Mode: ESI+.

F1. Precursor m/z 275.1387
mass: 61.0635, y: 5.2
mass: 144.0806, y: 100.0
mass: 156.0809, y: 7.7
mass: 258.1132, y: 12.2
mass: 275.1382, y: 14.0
Ion C15H19N2O3+, likely [M+H]+ of C15H18N2O3; structure open. Retention time: 101 s.
Peak assignments: 144.0806 C10H10N+; 156.0809 C11H10N+; 258.1132 C15H16NO3+ (loss of NH3); 275.1382 precursor

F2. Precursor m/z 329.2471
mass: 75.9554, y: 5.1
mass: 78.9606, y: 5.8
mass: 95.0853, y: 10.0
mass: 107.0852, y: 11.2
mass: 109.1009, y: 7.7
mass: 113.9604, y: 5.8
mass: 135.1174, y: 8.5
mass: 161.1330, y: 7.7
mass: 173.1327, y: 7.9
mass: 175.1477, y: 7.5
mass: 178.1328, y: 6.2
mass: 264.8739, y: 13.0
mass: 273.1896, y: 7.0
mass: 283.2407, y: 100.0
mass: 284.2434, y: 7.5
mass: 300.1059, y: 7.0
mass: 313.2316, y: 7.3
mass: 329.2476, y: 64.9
Composition C22H33O2+; not identified further. Retention time: 449 s.

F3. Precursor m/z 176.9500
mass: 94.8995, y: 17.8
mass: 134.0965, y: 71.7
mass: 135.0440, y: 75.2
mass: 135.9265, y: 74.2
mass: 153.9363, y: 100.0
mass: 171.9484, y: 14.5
Reads as inorganic or metal-containing ion. This scan alone may not settle the call. Retention time: 521 s.

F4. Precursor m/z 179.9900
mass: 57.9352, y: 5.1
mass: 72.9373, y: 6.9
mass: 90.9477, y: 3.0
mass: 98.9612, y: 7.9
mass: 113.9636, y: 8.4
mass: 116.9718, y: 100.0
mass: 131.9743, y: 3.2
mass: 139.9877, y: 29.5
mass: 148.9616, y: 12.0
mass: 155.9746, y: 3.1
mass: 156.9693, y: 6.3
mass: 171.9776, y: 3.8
Reads as inorganic or metal-containing ion. Retention time: 543 s.

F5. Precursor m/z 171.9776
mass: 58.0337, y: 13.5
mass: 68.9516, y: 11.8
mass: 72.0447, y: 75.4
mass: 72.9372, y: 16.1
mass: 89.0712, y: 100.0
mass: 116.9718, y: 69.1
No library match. No confident formula. Retention time: 661 s.

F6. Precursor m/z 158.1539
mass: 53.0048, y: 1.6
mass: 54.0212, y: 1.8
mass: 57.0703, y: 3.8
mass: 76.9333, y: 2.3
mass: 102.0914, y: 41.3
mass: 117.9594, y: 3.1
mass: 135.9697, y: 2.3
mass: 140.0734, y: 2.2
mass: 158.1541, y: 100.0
Ion C9H20NO+, likely [M+H]+ of C9H19NO; structure open. This scan alone may not settle the call. Retention time: 704 s.
Peak assignments: 57.0703 C4H9+; 102.0914 C5H12NO+ (loss of C4H8); 158.1541 precursor
Chance of each structure for C9H19NO [M+H]+: N,N-dibutylformamide, CCCCN(C=O)CCCC (31%); N-tert-butyl-2,2-dimethylpropanamide, CC(C)(C)NC(=O)C(C)(C)C (7%); none of these (62%)

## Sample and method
Organism: Rattus
MS platform: Q Exactive
Preparation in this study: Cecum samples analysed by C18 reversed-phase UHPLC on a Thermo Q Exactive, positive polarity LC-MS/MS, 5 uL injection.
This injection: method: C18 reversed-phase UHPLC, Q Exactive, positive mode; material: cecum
Data set: SEED - Rat Cecum
